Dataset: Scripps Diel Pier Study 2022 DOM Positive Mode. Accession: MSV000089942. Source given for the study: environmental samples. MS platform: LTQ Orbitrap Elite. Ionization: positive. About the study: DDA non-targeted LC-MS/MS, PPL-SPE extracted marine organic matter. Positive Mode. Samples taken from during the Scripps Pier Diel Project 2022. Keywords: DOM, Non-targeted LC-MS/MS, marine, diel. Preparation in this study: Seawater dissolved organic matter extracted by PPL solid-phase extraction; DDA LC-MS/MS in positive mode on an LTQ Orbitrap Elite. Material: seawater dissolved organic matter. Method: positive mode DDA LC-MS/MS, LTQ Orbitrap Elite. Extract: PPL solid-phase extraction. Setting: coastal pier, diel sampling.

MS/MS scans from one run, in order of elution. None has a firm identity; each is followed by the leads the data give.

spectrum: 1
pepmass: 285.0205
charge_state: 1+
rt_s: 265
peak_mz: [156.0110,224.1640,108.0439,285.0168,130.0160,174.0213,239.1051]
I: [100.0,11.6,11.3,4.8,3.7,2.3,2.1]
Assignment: Likely Sulfachloropyridazine, Nc1ccc(S(=O)(=O)Nc2ccc(Cl)nn2)cc1 (C10H9ClN4O2S, [M+H]+). Likely class: Benzene and substituted derivatives. (p = 0.87).
Possible structures for C10H9ClN4O2S [M+H]+ (probability): Sulfachloropyridazine, Nc1ccc(S(=O)(=O)Nc2ccc(Cl)nn2)cc1, p=87%; Sulfaclozine, Nc1ccc(S(=O)(=O)Nc2cncc(Cl)n2)cc1, p=4%; not listed, p=9%
Peak formulas, by exact mass: 108.0439 C6H6NO+ (loss of C4H4ClN3OS); 156.0110 C6H6NO2S+ (piece *S(=O)(=O)c1ccc(N)cc1); 285.0168 precursor

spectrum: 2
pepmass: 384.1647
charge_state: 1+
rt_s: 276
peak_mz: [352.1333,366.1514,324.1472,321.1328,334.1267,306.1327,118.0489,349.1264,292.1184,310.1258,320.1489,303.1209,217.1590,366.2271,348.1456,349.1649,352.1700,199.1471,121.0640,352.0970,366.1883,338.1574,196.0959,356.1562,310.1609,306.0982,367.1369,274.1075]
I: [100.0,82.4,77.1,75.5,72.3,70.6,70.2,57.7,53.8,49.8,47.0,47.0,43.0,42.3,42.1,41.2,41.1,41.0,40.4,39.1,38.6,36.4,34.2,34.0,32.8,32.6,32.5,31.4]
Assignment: Best ion formula, uncertain: C18H26NO8+.

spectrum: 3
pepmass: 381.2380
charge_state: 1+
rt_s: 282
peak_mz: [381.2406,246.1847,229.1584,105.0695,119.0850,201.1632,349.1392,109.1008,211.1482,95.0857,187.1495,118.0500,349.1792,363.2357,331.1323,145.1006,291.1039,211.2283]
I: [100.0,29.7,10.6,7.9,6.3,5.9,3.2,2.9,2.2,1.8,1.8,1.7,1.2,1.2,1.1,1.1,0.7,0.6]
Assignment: Candidate ion formulas, none certain: C20H33N2O5+ 0.66. If right, neutral C20H32N2O5, [M+H]+. If C20H33N2O5+: main product ions: 246.1847 C16H24NO+, 229.1584 C16H21O+, 201.1632 C15H21+, 119.0850 C9H11+, 118.0500 C4H8NO3+, 109.1008 C8H13+, 105.0695 C8H9+, 95.0857 C7H11+.

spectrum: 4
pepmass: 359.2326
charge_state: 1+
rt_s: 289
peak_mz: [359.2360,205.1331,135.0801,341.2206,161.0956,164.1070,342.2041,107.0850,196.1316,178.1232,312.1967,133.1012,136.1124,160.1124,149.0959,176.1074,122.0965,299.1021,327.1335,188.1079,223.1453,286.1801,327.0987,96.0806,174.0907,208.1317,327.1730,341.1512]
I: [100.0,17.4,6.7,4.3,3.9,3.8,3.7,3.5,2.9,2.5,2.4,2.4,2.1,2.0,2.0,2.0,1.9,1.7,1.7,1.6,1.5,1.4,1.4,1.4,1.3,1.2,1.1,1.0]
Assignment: Neutral losses: H2O to 341.2206. Candidate ion formulas, none certain: C21H31N2O3+ 0.95. If right, neutral C21H30N2O3, [M+H]+. If C21H31N2O3+: assigned ions: 342.2041 C21H28NO3+, 341.2206 C21H29N2O2+, 286.1801 C18H24NO2+, 208.1317 C12H18NO2+, 205.1331 C12H17N2O+, 196.1316 C11H18NO2+, 176.1074 C11H14NO+, 174.0907 C11H12NO+, 164.1070 C10H14NO+, 161.0956 C11H13O+, 160.1124 C11H14N+, 149.0959 C10H13O+, 136.1124 C9H14N+, 135.0801 C9H11O+, 133.1012 C10H13+, 122.0965 C8H12N+, 107.0850 C8H11+, 96.0806 C6H10N+.

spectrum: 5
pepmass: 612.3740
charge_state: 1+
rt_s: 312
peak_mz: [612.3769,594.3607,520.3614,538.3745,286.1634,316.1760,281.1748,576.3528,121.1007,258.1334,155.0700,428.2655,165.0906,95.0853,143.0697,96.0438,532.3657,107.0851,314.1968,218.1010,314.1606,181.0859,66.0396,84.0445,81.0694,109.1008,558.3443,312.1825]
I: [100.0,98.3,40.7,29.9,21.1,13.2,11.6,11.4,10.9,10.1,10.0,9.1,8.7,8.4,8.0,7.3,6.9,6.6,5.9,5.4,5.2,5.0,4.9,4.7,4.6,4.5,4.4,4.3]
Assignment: Neutral losses: 2 H2O to 576.3528. Fragments with one fitting formula: 165.0906 C10H13O2+, 155.0700 C8H11O3+, 143.0697 C7H11O3+, 121.1007 C9H13+, 107.0851 C8H11+, 96.0438 C5H6NO+, 95.0853 C7H11+.

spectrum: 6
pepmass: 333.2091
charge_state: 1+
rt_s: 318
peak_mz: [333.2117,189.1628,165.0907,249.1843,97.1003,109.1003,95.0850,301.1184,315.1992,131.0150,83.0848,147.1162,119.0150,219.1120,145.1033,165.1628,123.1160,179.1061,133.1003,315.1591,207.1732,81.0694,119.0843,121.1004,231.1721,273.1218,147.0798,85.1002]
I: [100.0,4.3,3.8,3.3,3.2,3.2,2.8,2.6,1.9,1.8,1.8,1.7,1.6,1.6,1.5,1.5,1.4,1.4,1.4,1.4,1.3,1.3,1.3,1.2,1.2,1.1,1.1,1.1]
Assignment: Candidate ion formulas, none certain: C17H33O4S+ 0.90. If right, neutral C17H32O4S, [M+H]+. If C17H33O4S+: main product ions: 249.1843 C16H25O2+, 207.1732 C14H23O+, 189.1628 C14H21+, 179.1061 C11H15O2+, 165.1628 C12H21+, 165.0907 C10H13O2+, 147.1162 C11H15+, 147.0798 C10H11O+, 145.1033 C8H17S+, 133.1003 C10H13+, 131.0150 C5H7O2S+, 123.1160 C9H15+, 121.1004 C9H13+, 119.0843 C9H11+, 119.0150 C4H7O2S+, 109.1003 C8H13+, 97.1003 C7H13+, 95.0850 C7H11+, 85.1002 C6H13+, 83.0848 C6H11+, 81.0694 C6H9+.

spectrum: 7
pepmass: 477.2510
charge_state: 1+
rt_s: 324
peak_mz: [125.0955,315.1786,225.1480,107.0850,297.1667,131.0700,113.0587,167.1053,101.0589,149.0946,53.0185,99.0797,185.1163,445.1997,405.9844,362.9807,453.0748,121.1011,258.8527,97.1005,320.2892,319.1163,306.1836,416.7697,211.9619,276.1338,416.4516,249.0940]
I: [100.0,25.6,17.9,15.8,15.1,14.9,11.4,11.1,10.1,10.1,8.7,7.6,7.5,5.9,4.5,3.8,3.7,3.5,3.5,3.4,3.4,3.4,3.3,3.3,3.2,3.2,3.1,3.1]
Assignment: Fragments with one fitting formula: 131.0700 C6H11O3+, 125.0955 C8H13O+, 107.0850 C8H11+, 99.0797 C6H11O+.

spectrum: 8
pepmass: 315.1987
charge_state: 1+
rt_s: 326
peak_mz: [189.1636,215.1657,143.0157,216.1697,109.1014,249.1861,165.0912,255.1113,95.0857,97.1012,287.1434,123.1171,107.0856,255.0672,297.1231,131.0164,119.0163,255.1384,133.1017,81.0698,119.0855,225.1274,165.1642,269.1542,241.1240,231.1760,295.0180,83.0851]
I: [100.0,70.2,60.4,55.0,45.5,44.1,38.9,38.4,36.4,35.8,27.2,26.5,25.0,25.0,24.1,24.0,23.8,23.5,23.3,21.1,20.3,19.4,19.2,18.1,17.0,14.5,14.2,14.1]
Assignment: Fragments with one fitting formula: 109.1014 C8H13+, 107.0856 C8H11+, 97.1012 C7H13+, 95.0857 C7H11+, 83.0851 C6H11+, 81.0698 C6H9+.
